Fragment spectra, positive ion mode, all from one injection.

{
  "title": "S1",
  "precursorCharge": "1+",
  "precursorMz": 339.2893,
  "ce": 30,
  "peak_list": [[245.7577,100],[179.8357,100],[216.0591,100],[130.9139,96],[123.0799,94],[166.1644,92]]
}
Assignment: The ion is C21H39O3+. This scan alone may not settle the call. Some main peaks are unassigned, so the spectrum may be mixed. RT = 999 s

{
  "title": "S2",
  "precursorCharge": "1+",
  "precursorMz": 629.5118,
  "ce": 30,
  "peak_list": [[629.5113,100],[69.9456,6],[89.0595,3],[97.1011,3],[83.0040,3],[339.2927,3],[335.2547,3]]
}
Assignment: The ion is C38H70NaO5+. Another ion of the same compound would help confirm this. RT = 999 s

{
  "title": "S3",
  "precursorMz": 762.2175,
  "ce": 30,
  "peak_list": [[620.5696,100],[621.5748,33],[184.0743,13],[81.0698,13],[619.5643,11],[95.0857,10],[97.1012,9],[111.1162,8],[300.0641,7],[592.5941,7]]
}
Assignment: Low-mass fragments fit 111.1162 C8H15+, 97.1012 C7H13+, 95.0857 C7H11+, 81.0698 C6H9+. No confident formula. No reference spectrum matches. The spectrum may be mixed. RT = 1000 s

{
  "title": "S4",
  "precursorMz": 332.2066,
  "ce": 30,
  "peak_list": [[88.1118,100,"C5H14N+"],[169.0850,76,"C9H13O3+ loss of C7H17NO3"],[62.3004,47],[173.4433,39],[51.1432,37]]
}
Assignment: Tentative composition C16H30NO6+. This scan alone may not settle the call. (p = 0.79). RT = 1000 s

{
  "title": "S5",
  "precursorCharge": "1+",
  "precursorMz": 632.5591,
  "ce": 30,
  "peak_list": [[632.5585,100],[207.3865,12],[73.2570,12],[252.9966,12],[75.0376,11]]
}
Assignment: The ion is C38H75NNaO4+. Another ion of the same compound would help confirm this. RT = 1000 s

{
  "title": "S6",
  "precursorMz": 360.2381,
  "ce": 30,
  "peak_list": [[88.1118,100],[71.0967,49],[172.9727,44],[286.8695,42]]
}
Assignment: Tentative composition C18H34NO6+. This scan alone may not settle the call. Some main peaks are unassigned, so the spectrum may be mixed. The spectrum may be mixed. RT = 1000 s

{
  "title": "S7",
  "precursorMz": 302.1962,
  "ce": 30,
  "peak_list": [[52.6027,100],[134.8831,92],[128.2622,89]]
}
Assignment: Tentative composition C15H28NO5+. This scan alone may not settle the call. Some main peaks are unassigned, so the spectrum may be mixed. RT = 1000 s

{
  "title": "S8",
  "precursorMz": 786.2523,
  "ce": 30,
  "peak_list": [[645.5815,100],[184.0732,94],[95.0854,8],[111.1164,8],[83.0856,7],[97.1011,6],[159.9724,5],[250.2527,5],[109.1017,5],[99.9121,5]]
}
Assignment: Low-mass fragments fit 111.1164 C8H15+, 97.1011 C7H13+, 95.0854 C7H11+, 83.0856 C6H11+. No confident formula. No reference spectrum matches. RT = 1000 s

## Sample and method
Sample origin: Caenorhabditis elegans
Mass spectrometer: Thermo Orbitrap ID-X Tribrid
Run details: time: day 1 adult; method: positive mode lipidomics, C18; material: whole worms (day 1 adults); genotype: osm-8(dr170) ptr-23(dr180) double mutant; medium: NGM plates with OP50, 51 mM NaCl; sample source: C.Elegans tissue
Data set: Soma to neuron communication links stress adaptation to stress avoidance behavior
